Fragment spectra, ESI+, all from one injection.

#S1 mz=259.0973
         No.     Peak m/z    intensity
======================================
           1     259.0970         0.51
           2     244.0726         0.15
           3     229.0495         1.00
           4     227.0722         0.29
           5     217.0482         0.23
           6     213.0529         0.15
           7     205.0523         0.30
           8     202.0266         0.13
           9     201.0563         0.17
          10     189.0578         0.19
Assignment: Ion C15H15O4+, likely [M+H]+ of C15H14O4; structure open. This scan alone may not settle the call. Estimated probability 0.78. Eluted at 3.7 min.
Candidates for C15H14O4 [M+H]+, with the chance of each: 0.11 Apigeniflavan, Oc1ccc(C2CCc3c(O)cc(O)cc3O2)cc1; 0.09 5'-Hydroxyequol, Oc1ccc(C2COc3cc(O)cc(O)c3C2)cc1; 0.80 other
Peak formulas, by exact mass: 259.0970 precursor; 244.0726 C14H12O4+•; 229.0495 C13H9O4+ loss of C2H6; 227.0722 C14H11O3+ loss of CH4O; 202.0266 C11H6O4+•; 201.0563 C12H9O3+ loss of C3H6O

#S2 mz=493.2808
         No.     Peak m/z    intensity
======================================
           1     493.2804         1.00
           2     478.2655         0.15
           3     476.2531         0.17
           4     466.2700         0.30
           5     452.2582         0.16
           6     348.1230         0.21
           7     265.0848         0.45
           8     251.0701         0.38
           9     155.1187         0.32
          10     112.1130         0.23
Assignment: Ion formula probably C28H37N4O4+. This scan alone may not settle the call. Estimated probability 0.87. Eluted at 2.8 min.
Peak formulas, by exact mass: 493.2804 precursor; 466.2700 C27H36N3O4+ loss of HCN; 452.2582 C26H34N3O4+ loss of C2H3N; 265.0848 C15H11N3O2+•; 155.1187 C8H15N2O+; 112.1130 C7H14N+

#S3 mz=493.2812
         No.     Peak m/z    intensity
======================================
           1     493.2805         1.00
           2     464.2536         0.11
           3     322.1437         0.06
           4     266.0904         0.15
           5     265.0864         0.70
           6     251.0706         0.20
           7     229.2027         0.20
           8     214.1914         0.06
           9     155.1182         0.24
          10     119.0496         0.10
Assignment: Tentatively O=C1C2c3cc(ccc3OC2c2ccc(O)cc2)C2CC(O)=NCCCN1CCCCNCCCN2 or a related isomer (C28H36N4O4, [M+H]+). Estimated probability 0.51. Eluted at 3.0 min.
Candidates for C28H36N4O4 [M+H]+, with the chance of each: 0.35 O=C1C2c3cc(ccc3OC2c2ccc(O)cc2)C2CC(O)=NCCCN1CCCCNCCCN2; 0.12 O=C1CC2NCCCNCCCCN(CCCN1)C(=O)C=Cc1ccc(O)c(c1)Oc1ccc2cc1; 0.11 O=C1CC2NCCCNCCCCN(CCCN1)C(=O)C1c3c(cccc32)OC1c1ccc(O)cc1; 0.06 O=C1CC2NCCCCNCCCN(CCCN1)C(=O)C1c3cc2ccc3OC1c1ccc(O)cc1; 0.36 other
Peak formulas, by exact mass: 493.2805 precursor; 464.2536 C27H34N3O4+ loss of CH3N; 265.0864 C17H13O3+; 251.0706 C16H11O3+; 229.2027 C11H25N4O+; 214.1914 C11H24N3O+; 155.1182 C8H15N2O+; 119.0496 C8H7O+

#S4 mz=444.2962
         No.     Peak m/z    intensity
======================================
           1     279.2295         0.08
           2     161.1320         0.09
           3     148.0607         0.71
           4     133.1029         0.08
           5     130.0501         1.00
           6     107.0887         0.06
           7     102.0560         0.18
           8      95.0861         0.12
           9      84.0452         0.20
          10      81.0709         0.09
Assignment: Tentatively 2-(17-carboxyheptadecanoylamino)pentanedioic acid, O=C(O)CCCCCCCCCCCCCCCCC(=O)NC(CCC(=O)O)C(=O)O or a related isomer (C23H41NO7, [M+H]+). Class: Carboxylic acids and derivatives. Estimated probability 0.52. Eluted at 4.9 min.
Candidates for C23H41NO7 [M+H]+, with the chance of each: 0.17 2-(17-carboxyheptadecanoylamino)pentanedioic acid, O=C(O)CCCCCCCCCCCCCCCCC(=O)NC(CCC(=O)O)C(=O)O; 0.05 O=C(O)CCC(NC(=O)CCCCCCCC1OC1CCCCCCCCO)C(=O)O (in silico); 0.04 CCCCCCC(O)CC1OC1CCCCCCCC(=O)NC(CCC(=O)O)C(=O)O (in silico); 0.74 other
Peak formulas, by exact mass: 148.0607 C5H10NO4+; 130.0501 C5H8NO3+; 102.0560 C4H8NO2+; 95.0861 C7H11+; 84.0452 C4H6NO+; 81.0709 C6H9+

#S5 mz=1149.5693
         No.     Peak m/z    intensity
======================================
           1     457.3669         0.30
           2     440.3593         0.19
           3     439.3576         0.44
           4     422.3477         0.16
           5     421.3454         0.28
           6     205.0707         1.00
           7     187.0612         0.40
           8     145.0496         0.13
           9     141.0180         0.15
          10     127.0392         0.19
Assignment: Tentatively CC(=O)OC1C(OC2OC(C)C(O)C(O)C2O)C(C)(C)CC2C3=CCC4C5(C)CCC(OC6OC(C(=O)O)C(O)C(OC7OC(CO)C(O)C7O)C6OC6OC(CO)C(O)C(O)C6O)C(C)(C)C5CCC4(C)C3(C)CC(O)C21CO or a related isomer (C55H88O25, [M+H]+). Estimated probability 0.51. Eluted at 4.3 min.
Peak formulas, by exact mass: 457.3669 C30H49O3+; 439.3576 C30H47O2+; 205.0707 C8H13O6+; 187.0612 C8H11O5+; 145.0496 C6H9O4+; 141.0180 C6H5O4+; 127.0392 C6H7O3+

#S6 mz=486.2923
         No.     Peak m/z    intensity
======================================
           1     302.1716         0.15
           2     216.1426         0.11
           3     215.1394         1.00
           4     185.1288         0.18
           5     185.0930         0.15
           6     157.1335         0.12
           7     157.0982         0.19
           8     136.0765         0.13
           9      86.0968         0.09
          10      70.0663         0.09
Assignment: Ion C22H40N5O7+, likely [M+H]+ of C22H39N5O7; structure open. Class: Polypeptides. Estimated probability 0.85. Eluted at 2.8 min.
Peak formulas, by exact mass: 302.1716 C13H24N3O5+; 215.1394 C10H19N2O3+; 185.1288 C9H17N2O2+; 185.0930 C8H13N2O3+; 157.1335 C8H17N2O+; 157.0982 C7H13N2O2+; 136.0765 C8H10NO+; 86.0968 C5H12N+; 70.0663 C4H8N+

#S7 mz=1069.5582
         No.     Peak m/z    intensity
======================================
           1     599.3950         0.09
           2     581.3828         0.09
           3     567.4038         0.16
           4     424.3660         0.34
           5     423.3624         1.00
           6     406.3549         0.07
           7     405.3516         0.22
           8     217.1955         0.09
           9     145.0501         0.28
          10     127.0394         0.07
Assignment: Likely Soyasaponin bg, CC1=C(O)C(=O)CC(OC2CC(C)(C)CC3C4=CCC5C6(C)CCC(OC7OC(C(=O)O)C(O)C(O)C7OC7OC(CO)C(O)C(O)C7OC7OC(C)C(O)C(O)C7O)C(C)(CO)C6CCC5(C)C4(C)CCC23C)O1 or a close isomer (C54H84O21, [M+H]+). Estimated probability 0.72. Eluted at 5.6 min.
Candidates for C54H84O21 [M+H]+, with the chance of each: 0.72 Soyasaponin bg, CC1=C(O)C(=O)CC(OC2CC(C)(C)CC3C4=CCC5C6(C)CCC(OC7OC(C(=O)O)C(O)C(O)C7OC7OC(CO)C(O)C(O)C7OC7OC(C)C(O)C(O)C7O)C(C)(CO)C6CCC5(C)C4(C)CCC23C)O1; 0.28 other
Peak formulas, by exact mass: 599.3950 C36H55O7+; 423.3624 C30H47O+; 405.3516 C30H45+; 217.1955 C16H25+; 145.0501 C6H9O4+; 127.0394 C6H7O3+

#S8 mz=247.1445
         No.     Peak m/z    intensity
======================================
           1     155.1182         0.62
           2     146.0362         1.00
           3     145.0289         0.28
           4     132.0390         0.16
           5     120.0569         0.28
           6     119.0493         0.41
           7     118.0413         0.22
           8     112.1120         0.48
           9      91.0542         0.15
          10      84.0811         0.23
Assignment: Tentative formulas, best first: C14H19N2O2+, score 0.77. Under C14H19N2O2+: fragments: 155.1182 C8H15N2O+, 145.0289 C9H5O2+, 119.0493 C8H7O+, 112.1120 C7H14N+, 91.0542 C7H7+, 84.0811 C5H10N+. Eluted at 3.0 min.

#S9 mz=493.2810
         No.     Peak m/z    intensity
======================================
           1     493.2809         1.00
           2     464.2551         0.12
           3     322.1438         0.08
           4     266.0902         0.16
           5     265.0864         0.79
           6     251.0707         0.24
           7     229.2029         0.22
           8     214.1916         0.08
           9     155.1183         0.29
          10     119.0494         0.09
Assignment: Tentatively O=C1C2c3cc(ccc3OC2c2ccc(O)cc2)C2CC(O)=NCCCN1CCCCNCCCN2 or a related isomer (C28H36N4O4, [M+H]+). Class: 2-arylbenzofuran flavonoids. Estimated probability 0.51. Eluted at 3.0 min.
Candidates for C28H36N4O4 [M+H]+, with the chance of each: 0.35 O=C1C2c3cc(ccc3OC2c2ccc(O)cc2)C2CC(O)=NCCCN1CCCCNCCCN2; 0.12 O=C1CC2NCCCNCCCCN(CCCN1)C(=O)C=Cc1ccc(O)c(c1)Oc1ccc2cc1; 0.11 O=C1CC2NCCCNCCCCN(CCCN1)C(=O)C1c3c(cccc32)OC1c1ccc(O)cc1; 0.06 O=C1CC2NCCCCNCCCN(CCCN1)C(=O)C1c3cc2ccc3OC1c1ccc(O)cc1; 0.36 other
Peak formulas, by exact mass: 493.2809 precursor; 464.2551 C27H34N3O4+ loss of CH3N; 265.0864 C17H13O3+; 251.0707 C16H11O3+; 229.2029 C11H25N4O+; 214.1916 C11H24N3O+; 155.1183 C8H15N2O+; 119.0494 C8H7O+

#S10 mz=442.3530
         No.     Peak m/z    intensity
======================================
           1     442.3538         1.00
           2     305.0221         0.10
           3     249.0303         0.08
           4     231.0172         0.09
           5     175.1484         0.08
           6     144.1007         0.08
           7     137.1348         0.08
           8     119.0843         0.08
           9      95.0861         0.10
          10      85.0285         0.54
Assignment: Ion formula probably C25H48NO5+. Class: Fatty Acyls. Estimated probability 0.80. Eluted at 5.5 min.
Peak formulas, by exact mass: 442.3538 precursor; 175.1484 C13H19+; 95.0861 C7H11+; 85.0285 C4H5O2+

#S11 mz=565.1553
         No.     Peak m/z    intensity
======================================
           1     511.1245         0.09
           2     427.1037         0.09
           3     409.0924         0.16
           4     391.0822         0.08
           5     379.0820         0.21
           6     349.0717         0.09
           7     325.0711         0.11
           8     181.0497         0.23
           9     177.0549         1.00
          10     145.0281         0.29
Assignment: Ion C26H29O14+, likely [M+H]+ of C26H28O14; structure open. Estimated probability 0.88. Eluted at 3.0 min.
Peak formulas, by exact mass: 511.1245 C26H23O11+ loss of 3 H2O; 427.1037 C22H19O9+; 325.0711 C18H13O6+; 181.0497 C9H9O4+; 177.0549 C10H9O3+; 145.0281 C9H5O2+

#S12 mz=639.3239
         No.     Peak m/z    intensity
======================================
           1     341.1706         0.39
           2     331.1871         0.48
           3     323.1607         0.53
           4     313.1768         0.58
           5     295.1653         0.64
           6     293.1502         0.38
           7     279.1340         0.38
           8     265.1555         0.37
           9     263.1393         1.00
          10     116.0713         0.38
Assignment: Ion formula probably C30H47N4O11+. Estimated probability 0.64. Eluted at 3.3 min.
Candidates for C30H46N4O11 [M+H]+, with the chance of each: 0.14 CC(C)CC(NC(=O)C(NCC(=O)C(O)C(O)C(O)CO)C(C)O)C(=O)NC(Cc1ccccc1)C(=O)N1CCCC1C(=O)O (in silico); 0.86 other
Peak formulas, by exact mass: 341.1706 C16H25N2O6+; 331.1871 C15H27N2O6+; 323.1607 C16H23N2O5+; 313.1768 C15H25N2O5+; 295.1653 C15H23N2O4+; 293.1502 C15H21N2O4+; 279.1340 C14H19N2O4+; 265.1555 C14H21N2O3+; 263.1393 C14H19N2O3+; 116.0713 C5H10NO2+

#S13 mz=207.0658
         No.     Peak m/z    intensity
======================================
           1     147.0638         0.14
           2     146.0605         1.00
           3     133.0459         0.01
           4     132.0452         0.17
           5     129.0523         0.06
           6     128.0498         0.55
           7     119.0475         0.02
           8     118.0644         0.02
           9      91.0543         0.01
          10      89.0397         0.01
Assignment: Probably not a sample metabolite as such: calcium adduct ion, CaC5H15N2O4+. Estimated probability 0.69. Eluted at 3.4 min.

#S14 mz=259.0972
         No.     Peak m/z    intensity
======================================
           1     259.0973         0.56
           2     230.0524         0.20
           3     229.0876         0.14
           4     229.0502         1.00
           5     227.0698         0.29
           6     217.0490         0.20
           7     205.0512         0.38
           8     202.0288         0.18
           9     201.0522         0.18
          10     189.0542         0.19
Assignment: Neutral losses: CH2O to 229.0876. Tentative formulas, best first: C15H15O4+, score 0.92. If right, neutral C15H14O4, [M+H]+. Under C15H15O4+: fragments: 229.0876 C14H13O3+, 229.0502 C13H9O4+, 205.0512 C11H9O4+. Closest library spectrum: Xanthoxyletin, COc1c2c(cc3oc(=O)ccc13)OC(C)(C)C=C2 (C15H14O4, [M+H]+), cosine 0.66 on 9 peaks; too weak to name it. Eluted at 3.2 min.

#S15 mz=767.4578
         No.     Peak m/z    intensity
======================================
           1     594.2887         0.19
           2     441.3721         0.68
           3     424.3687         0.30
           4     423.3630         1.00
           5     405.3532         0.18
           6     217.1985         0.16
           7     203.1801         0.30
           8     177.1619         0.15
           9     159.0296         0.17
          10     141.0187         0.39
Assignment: Likely Soyasaponin IV, CC1(C)CC(O)C2(C)CCC3(C)C(=CCC4C5(C)CCC(OC6OC(C(=O)O)C(O)C(O)C6OC6OCC(O)C(O)C6O)C(C)(CO)C5CCC43C)C2C1 or a close isomer (C41H66O13, [M+H]+). Estimated probability 0.83. Eluted at 5.5 min.
Candidates for C41H66O13 [M+H]+, with the chance of each: 0.30 Soyasaponin IV, CC1(C)CC(O)C2(C)CCC3(C)C(=CCC4C5(C)CCC(OC6OC(C(=O)O)C(O)C(O)C6OC6OCC(O)C(O)C6O)C(C)(CO)C5CCC43C)C2C1; 0.05 CC1(C)CC(O)C2(C)CCC3(C)C(=CCC4C5(C)CCC(OC6OC(C(=O)O)C(O)C(O)C6OC6OC(CO)C(O)C6O)C(C)(CO)C5CCC43C)C2C1; 0.65 other
Peak formulas, by exact mass: 441.3721 C30H49O2+; 423.3630 C30H47O+; 405.3532 C30H45+; 203.1801 C15H23+; 159.0296 C6H7O5+; 141.0187 C6H5O4+

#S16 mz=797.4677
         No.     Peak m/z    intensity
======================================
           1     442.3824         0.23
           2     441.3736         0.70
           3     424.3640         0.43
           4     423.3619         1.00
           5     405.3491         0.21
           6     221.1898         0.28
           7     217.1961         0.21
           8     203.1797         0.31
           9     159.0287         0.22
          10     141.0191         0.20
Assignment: Tentatively Soyasaponin III, CC1(C)CC(O)C2(C)CCC3(C)C(=CCC4C5(C)CCC(OC6OC(C(=O)O)C(O)C(O)C6OC6OC(CO)C(O)C(O)C6O)C(C)(CO)C5CCC43C)C2C1 or a related isomer (C42H68O14, [M+H]+). Class: Prenol lipids. Estimated probability 0.67. Eluted at 5.4 min.
Candidates for C42H68O14 [M+H]+, with the chance of each: 0.67 Soyasaponin III, CC1(C)CC(O)C2(C)CCC3(C)C(=CCC4C5(C)CCC(OC6OC(C(=O)O)C(O)C(O)C6OC6OC(CO)C(O)C(O)C6O)C(C)(CO)C5CCC43C)C2C1; 0.07 CC1(C)CC2C3=CCC4C5(C)CCC(OC6OC(C(=O)O)C(O)C(O)C6OC6OC(CO)C(O)C(O)C6O)C(C)(CO)C5CCC4(C)C3(C)CCC2(C)CC1O; 0.26 other
Peak formulas, by exact mass: 442.3824 C30H50O2+•; 441.3736 C30H49O2+; 423.3619 C30H47O+; 221.1898 C15H25O+; 217.1961 C16H25+; 203.1797 C15H23+; 159.0287 C6H7O5+; 141.0191 C6H5O4+

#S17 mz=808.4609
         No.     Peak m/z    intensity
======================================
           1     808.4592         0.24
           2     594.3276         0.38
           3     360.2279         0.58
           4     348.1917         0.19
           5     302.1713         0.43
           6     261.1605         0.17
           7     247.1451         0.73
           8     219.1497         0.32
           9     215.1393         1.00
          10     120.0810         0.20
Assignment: By mass alone: 120.0810 C8H10N+. Possible markers: 120.0810 (phenylalanine immonium). Eluted at 4.2 min.

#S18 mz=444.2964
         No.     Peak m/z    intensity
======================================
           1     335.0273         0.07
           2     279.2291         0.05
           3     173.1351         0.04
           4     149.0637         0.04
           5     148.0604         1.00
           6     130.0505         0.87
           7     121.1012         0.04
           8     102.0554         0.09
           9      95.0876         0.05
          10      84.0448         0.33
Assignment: Tentatively 2-(17-carboxyheptadecanoylamino)pentanedioic acid, O=C(O)CCCCCCCCCCCCCCCCC(=O)NC(CCC(=O)O)C(=O)O or a related isomer (C23H41NO7, [M+H]+). Class: Carboxylic acids and derivatives. Estimated probability 0.52. Eluted at 4.8 min.
Candidates for C23H41NO7 [M+H]+, with the chance of each: 0.17 2-(17-carboxyheptadecanoylamino)pentanedioic acid, O=C(O)CCCCCCCCCCCCCCCCC(=O)NC(CCC(=O)O)C(=O)O; 0.05 O=C(O)CCC(NC(=O)CCCCCCCC1OC1CCCCCCCCO)C(=O)O (in silico); 0.04 CCCCCCC(O)CC1OC1CCCCCCCC(=O)NC(CCC(=O)O)C(=O)O (in silico); 0.74 other
Peak formulas, by exact mass: 148.0604 C5H10NO4+; 130.0505 C5H8NO3+; 121.1012 C9H13+; 102.0554 C4H8NO2+; 84.0448 C4H6NO+

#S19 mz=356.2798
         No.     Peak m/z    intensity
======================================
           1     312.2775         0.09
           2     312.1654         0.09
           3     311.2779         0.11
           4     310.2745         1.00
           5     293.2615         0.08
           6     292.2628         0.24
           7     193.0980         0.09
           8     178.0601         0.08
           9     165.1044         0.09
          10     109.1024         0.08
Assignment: Ion C20H38NO4+, likely [M+H]+ of C20H37NO4; structure open. This scan alone may not settle the call. Estimated probability 0.88. Eluted at 5.0 min.
Candidates for C20H37NO4 [M+H]+, with the chance of each: 0.13 NC(CCCCCCCCC=CCCCCCCCC(=O)O)C(=O)O (in silico); 0.10 18-(carboxymethylamino)octadec-9-enoic acid, O=C(O)CCCCCCCC=CCCCCCCCCNCC(=O)O; 0.77 other
Peak formulas, by exact mass: 310.2745 C19H36NO2+ loss of CH2O2; 109.1024 C8H13+

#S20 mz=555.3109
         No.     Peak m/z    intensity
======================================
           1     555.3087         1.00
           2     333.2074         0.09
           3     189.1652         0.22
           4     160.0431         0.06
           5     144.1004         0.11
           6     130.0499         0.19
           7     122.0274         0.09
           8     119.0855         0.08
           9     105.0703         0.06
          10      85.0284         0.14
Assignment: By mass alone: 130.0499 C5H8NO3+, 119.0855 C9H11+, 105.0703 C8H9+, 85.0284 C4H5O2+. Tentative formulas, best first: C28H47N2O7S+, score 0.13. Eluted at 5.0 min.

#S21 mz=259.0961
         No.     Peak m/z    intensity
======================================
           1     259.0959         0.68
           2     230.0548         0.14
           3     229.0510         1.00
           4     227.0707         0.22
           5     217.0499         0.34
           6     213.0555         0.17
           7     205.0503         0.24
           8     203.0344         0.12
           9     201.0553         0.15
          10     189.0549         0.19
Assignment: Ion C15H15O4+, likely [M+H]+ of C15H14O4; structure open. Class: Coumarins and derivatives. Estimated probability 0.90. Eluted at 4.0 min.
Candidates for C15H14O4 [M+H]+, with the chance of each: 0.24 Xanthoxyletin, COc1c2c(cc3oc(=O)ccc13)OC(C)(C)C=C2; 0.07 5-Methoxyseselin, COc1cc2c(c3oc(=O)ccc13)C=CC(C)(C)O2; 0.69 other
Peak formulas, by exact mass: 259.0959 precursor; 229.0510 C13H9O4+ loss of C2H6; 227.0707 C14H11O3+ loss of CH4O; 217.0499 C12H9O4+ loss of C3H6; 213.0555 C13H9O3+ loss of C2H6O; 205.0503 C11H9O4+ loss of C4H6; 203.0344 C11H7O4+ loss of C4H8; 201.0553 C12H9O3+ loss of C3H6O; 189.0549 C11H9O3+ loss of C4H6O

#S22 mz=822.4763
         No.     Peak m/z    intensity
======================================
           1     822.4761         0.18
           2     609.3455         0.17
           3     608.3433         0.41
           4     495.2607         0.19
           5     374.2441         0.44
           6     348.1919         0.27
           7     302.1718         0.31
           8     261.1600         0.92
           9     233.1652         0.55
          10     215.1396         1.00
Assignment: Unassigned. Eluted at 4.3 min.

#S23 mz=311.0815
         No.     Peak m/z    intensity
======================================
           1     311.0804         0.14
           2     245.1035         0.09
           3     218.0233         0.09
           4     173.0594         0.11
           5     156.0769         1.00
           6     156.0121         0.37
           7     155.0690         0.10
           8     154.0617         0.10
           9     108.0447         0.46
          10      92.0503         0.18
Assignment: [M+H]+ of C12H14N4O4S, probably Sulfadimethoxine, COc1cc(NS(=O)(=O)c2ccc(N)cc2)nc(OC)n1. Class: Benzene and substituted derivatives. Estimated probability 0.79. Eluted at 3.9 min.
Candidates for C12H14N4O4S [M+H]+, with the chance of each: 0.79 Sulfadimethoxine, COc1cc(NS(=O)(=O)c2ccc(N)cc2)nc(OC)n1; 0.09 sulphamoprine, COc1cc(OC)nc(NS(=O)(=O)c2ccc(N)cc2)n1; 0.05 Sulfadoxine, COc1ncnc(NS(=O)(=O)c2ccc(N)cc2)c1OC; 0.07 other
Peak formulas, by exact mass: 311.0804 precursor; 245.1035 C12H13N4O2+ loss of H2O2S; 218.0233 C6H8N3O4S+ loss of C6H7N; 156.0769 C6H10N3O2+; 156.0121 C6H6NO2S+; 154.0617 C6H8N3O2+; 108.0447 C6H6NO+; 92.0503 C6H6N+

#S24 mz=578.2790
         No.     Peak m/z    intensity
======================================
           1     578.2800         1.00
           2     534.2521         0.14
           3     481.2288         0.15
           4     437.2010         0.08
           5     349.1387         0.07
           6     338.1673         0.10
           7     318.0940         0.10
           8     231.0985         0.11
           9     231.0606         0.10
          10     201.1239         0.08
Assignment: Ion C25H41N5NaO9+, likely [M+Na]+ of C25H41N5O9; structure open. This scan alone may not settle the call. Estimated probability 0.85. Eluted at 2.7 min.
Peak formulas, by exact mass: 578.2800 precursor; 437.2010 C18H30N4NaO7+; 349.1387 C15H22N2NaO6+; 318.0940 C11H16N3O8+; 231.0985 C9H15N2O5+; 201.1239 C9H17N2O3+

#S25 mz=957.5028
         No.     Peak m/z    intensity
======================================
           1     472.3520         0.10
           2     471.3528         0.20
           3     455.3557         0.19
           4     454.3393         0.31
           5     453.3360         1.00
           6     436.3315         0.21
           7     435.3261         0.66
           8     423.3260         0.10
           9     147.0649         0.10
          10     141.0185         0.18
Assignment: Ion formula probably C48H77O19+. Estimated probability 0.59. Eluted at 5.1 min.
Peak formulas, by exact mass: 455.3557 C30H47O3+; 453.3360 C30H45O3+; 435.3261 C30H43O2+; 423.3260 C29H43O2+; 147.0649 C6H11O4+; 141.0185 C6H5O4+

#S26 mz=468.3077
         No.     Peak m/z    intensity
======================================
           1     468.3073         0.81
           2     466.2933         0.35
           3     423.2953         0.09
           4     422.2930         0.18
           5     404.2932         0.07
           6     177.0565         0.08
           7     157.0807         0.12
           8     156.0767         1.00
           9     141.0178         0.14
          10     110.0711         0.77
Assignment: Ion formula probably C24H42N3O6+. Estimated probability 0.66. Eluted at 3.9 min.
Peak formulas, by exact mass: 468.3073 precursor; 404.2932 C23H38N3O3+ loss of CH2O2 + H2O; 156.0767 C6H10N3O2+; 110.0711 C5H8N3+

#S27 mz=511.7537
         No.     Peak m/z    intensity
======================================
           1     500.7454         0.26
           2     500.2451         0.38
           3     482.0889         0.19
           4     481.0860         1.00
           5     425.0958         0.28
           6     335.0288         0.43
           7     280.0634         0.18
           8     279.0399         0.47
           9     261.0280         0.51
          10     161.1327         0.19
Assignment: By mass alone: 161.1327 C12H17+. Eluted at 5.3 min.

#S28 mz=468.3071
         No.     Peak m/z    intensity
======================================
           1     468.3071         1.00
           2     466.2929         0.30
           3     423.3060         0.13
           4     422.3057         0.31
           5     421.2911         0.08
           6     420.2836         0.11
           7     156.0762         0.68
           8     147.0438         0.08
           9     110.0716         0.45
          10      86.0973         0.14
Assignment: Ion formula probably C24H42N3O6+. Eluted at 4.1 min.

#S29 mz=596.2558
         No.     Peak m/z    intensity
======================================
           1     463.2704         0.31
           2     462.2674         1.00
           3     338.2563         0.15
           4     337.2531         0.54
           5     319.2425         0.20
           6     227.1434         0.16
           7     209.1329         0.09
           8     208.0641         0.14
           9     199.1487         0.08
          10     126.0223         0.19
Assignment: Tentatively 3-Sulfocholyltaurine, CC(CCC(=O)NCCS(=O)(=O)O)C1CCC2C3C(O)CC4CC(OS(=O)(=O)O)CCC4(C)C3CC(O)C12C or a related isomer (C26H45NO10S2, [M+H]+). Class: Steroids and steroid derivatives. Estimated probability 0.53. Eluted at 3.9 min.
Candidates for C26H45NO10S2 [M+H]+, with the chance of each: 0.40 3-Sulfocholyltaurine, CC(CCC(=O)NCCS(=O)(=O)O)C1CCC2C3C(O)CC4CC(OS(=O)(=O)O)CCC4(C)C3CC(O)C12C; 0.13 CC(CCC(=O)NCCS(=O)(=O)O)C1CCC2C3C(OS(=O)(=O)O)CC4CC(O)CCC4(C)C3CC(O)C12C; 0.06 CC(CCC(=O)NCCS(=O)(=O)O)C1CCC2C3C(OS(=O)(=O)O)C(O)C4CC(O)CCC4(C)C3CCC12C; 0.41 other
Peak formulas, by exact mass: 337.2531 C24H33O+; 319.2425 C24H31+; 227.1434 C16H19O+; 209.1329 C16H17+; 208.0641 C7H14NO4S+; 199.1487 C15H19+; 126.0223 C2H8NO3S+

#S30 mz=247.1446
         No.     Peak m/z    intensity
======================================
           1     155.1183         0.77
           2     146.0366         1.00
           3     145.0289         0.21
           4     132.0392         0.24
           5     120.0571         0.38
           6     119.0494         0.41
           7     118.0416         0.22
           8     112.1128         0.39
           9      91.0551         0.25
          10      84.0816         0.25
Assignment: Tentative formulas, best first: C14H19N2O2+, score 0.75. Under C14H19N2O2+: fragments: 155.1183 C8H15N2O+, 145.0289 C9H5O2+, 119.0494 C8H7O+, 112.1128 C7H14N+, 91.0551 C7H7+, 84.0816 C5H10N+. Eluted at 3.0 min.

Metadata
Sample origin: Mus musculus
MS platform: maXis
This injection: method: C18 reverse phase, positive ESI, Bruker maXis Impact; sex: male; extract: 50% methanol; material: feces; health: healthy; treatment: Salmonella infection; time: day 0
Project: SEED - Mouse Fecal Samples
MassIVE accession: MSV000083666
